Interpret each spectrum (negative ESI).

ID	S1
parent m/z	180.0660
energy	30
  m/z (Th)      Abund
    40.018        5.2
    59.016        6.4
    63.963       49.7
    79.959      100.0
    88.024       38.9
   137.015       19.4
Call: Ion formula probably C9H10NO3-. A better scan would help confirm this. Some main peaks are unassigned, so the spectrum may be mixed. Retention time: 1.8 min.

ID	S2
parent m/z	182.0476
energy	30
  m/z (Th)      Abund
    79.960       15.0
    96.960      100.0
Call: Ion formula probably C5H12NO4S-. Estimated probability 0.68. Retention time: 1.8 min.
Assigned peaks: 96.960 HO4S-

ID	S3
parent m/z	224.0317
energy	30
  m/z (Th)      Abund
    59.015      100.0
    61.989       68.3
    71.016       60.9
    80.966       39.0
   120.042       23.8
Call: Ion formula probably C7H11ClNO5-. A better scan would help confirm this. Estimated probability 0.70. Retention time: 1.8 min.
Assigned peaks: 59.015 C2H3O2-

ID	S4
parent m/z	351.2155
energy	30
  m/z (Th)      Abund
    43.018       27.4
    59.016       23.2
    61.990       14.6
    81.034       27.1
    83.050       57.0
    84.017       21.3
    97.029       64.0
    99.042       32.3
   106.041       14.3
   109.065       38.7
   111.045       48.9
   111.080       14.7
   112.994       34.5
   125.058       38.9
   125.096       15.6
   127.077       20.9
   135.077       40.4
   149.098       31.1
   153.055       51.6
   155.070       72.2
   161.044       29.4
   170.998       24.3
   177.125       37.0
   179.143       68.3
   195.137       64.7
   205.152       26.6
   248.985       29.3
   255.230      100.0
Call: Ion formula probably C20H31O5-. Estimated probability 0.80. Retention time: 1.8 min.
Assigned peaks: 43.018 C2H3O- | 81.034 C5H5O- | 83.050 C5H7O- | 97.029 C5H5O2- | 109.065 C7H9O- | 111.045 C6H7O2- | 111.080 C7H11O- | 125.096 C8H13O- | 127.077 C7H11O2- | 149.098 C10H13O- | 153.055 C8H9O3- | 155.070 C8H11O3- | 161.044 C6H9O5- | 179.143 C12H19O- | 195.137 C12H19O2-

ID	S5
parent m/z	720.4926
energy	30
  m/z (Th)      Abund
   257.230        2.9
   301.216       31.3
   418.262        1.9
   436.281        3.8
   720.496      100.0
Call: Tentatively the lipid PE O-36:6 (C41H72NO7P, [M-H]-). Estimated probability 0.51. Retention time: 1.8 min.
Assigned peaks: 257.230 C19H29- | 301.216 C20H29O2- | 436.281 C21H43NO6P- | 720.496 precursor

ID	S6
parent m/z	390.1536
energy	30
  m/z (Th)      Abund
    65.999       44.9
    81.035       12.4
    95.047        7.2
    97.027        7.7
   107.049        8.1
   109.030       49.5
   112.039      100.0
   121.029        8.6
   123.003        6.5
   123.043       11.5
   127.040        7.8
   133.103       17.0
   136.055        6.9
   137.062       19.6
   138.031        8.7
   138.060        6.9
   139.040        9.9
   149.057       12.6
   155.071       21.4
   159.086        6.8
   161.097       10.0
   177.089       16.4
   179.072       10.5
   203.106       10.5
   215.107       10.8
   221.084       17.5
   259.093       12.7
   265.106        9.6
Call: Ion C20H24NO7-, likely [M-H]- of C20H25NO7; structure open. Estimated probability 0.90. Retention time: 1.8 min.
Assigned peaks: 65.999 C3NO- | 81.035 C5H5O- | 107.049 C7H7O- | 109.030 C6H5O2- | 112.039 C5H6NO2- | 121.029 C7H5O2- | 123.043 C7H7O2- | 127.040 C6H7O3- | 133.103 C10H13- | 137.062 C8H9O2- | 139.040 C7H7O3- | 155.071 C8H11O3- | 161.097 C11H13O- | 179.072 C10H11O3- | 203.106 C13H15O2- | 215.107 C14H15O2- | 265.106 C14H17O5-

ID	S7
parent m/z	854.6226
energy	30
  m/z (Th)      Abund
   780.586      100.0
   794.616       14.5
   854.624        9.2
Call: Ion formula probably C48H89NO9P-. Estimated probability 0.84. Retention time: 1.8 min.
Assigned peaks: 780.586 C45H83NO7P- | 854.624 precursor

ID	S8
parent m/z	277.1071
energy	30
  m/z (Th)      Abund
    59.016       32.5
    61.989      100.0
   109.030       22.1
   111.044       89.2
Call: Ion formula probably C15H17O5-. A better scan would help confirm this. Retention time: 1.8 min.

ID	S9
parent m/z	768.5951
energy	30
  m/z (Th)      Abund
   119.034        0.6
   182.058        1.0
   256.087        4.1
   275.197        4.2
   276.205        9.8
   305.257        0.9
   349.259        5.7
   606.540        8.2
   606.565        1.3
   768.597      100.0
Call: Ion formula probably C44H82NO9-. Estimated probability 0.78. Retention time: 1.8 min.
Assigned peaks: 119.034 C4H7O4- | 349.259 C18H37O6- | 606.540 C38H72NO4- | 606.565 C42H72NO- | 768.597 precursor

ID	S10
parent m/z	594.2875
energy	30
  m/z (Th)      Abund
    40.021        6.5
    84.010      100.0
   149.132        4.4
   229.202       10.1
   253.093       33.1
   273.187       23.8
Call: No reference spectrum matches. Ranked ion formulas (unconfirmed): C37H40NO6- (100% of fragment height). By mass alone: 84.010 C3H2NO2-, 40.021 C2H2N-. Retention time: 1.8 min.

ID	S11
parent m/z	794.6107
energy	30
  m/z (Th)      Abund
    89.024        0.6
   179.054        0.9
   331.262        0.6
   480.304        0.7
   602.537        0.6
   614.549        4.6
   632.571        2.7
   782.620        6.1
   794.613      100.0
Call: Likely the lipid HexCer 40:3;O3 (C46H85NO9, [M-H]-). Estimated probability 0.87. Retention time: 1.8 min.
Assigned peaks: 89.024 C3H5O3- | 179.054 C6H11O6- | 331.262 C22H35O2- | 602.537 C35H72NO6- | 614.549 C40H72NO3- | 632.571 C44H74NO- | 794.613 precursor

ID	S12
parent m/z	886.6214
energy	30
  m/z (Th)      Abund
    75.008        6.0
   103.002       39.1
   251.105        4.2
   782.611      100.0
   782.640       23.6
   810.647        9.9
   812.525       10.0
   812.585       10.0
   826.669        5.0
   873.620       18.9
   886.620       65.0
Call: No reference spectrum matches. No confident formula. By mass alone: 103.002 C3H3O4-, 75.008 C2H3O3-. Retention time: 1.8 min.

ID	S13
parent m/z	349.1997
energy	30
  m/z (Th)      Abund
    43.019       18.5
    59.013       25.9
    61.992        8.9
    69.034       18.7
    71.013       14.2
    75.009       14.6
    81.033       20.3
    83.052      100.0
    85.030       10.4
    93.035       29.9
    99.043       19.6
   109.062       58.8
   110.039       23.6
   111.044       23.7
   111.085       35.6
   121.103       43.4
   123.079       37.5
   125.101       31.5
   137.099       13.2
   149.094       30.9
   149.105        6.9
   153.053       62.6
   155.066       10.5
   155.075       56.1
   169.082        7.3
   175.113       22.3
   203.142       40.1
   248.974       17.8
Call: Ion formula probably C20H29O5-. Retention time: 1.8 min.

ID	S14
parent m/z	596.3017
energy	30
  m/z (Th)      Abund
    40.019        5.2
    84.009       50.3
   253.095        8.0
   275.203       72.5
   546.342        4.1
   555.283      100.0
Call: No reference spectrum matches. Ranked ion formulas (unconfirmed): C30H46NO11- (95% of fragment height). By mass alone: 84.009 C3H2NO2-, 40.019 C2H2N-. Retention time: 1.8 min.

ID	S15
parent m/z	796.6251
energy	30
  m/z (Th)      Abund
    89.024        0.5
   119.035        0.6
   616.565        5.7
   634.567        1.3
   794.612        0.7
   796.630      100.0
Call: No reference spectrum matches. No confident formula. Precursor loses C6H10O5 to 634.567, C6H12O6 to 616.565. Retention time: 1.8 min.

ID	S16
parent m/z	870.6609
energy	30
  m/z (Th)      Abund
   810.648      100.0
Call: Ion formula probably C49H92NO11-. Estimated probability 0.72. Retention time: 1.8 min.
Assigned peaks: 810.648 C47H88NO9-

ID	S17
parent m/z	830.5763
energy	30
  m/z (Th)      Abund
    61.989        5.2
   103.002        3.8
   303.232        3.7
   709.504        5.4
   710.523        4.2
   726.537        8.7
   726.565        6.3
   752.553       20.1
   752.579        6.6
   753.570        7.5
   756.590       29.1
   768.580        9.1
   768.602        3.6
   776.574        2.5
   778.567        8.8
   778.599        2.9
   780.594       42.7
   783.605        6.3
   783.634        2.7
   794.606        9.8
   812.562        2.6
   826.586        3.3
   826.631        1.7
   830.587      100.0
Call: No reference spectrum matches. No confident formula. Precursor loses HCl to 794.606. By mass alone: 103.002 C3H3O4-. Retention time: 1.8 min.

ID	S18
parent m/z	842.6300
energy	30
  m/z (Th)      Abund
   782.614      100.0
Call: Ion formula probably C47H88NO11-. Estimated probability 0.72. Retention time: 1.8 min.
Assigned peaks: 782.614 C45H84NO9-

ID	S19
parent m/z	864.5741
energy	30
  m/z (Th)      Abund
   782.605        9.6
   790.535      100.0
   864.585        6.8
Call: Likely the lipid PC 38:6 (C46H80NO8P, [M+CH3COO]-). Estimated probability 0.83. Retention time: 1.8 min.
Assigned peaks: 790.535 C45H77NO8P- | 864.585 precursor

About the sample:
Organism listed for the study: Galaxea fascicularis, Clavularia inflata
MS platform: ABI Sciex 6600 TripleTOF
Study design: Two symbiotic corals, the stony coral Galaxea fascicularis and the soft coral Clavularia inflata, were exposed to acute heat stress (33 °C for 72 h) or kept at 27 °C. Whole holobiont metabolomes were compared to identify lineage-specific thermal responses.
Sample metadata: method: HILIC, negative mode; treatment: heat stress (33 °C); material: whole coral holobiont; time: 72 h
Project: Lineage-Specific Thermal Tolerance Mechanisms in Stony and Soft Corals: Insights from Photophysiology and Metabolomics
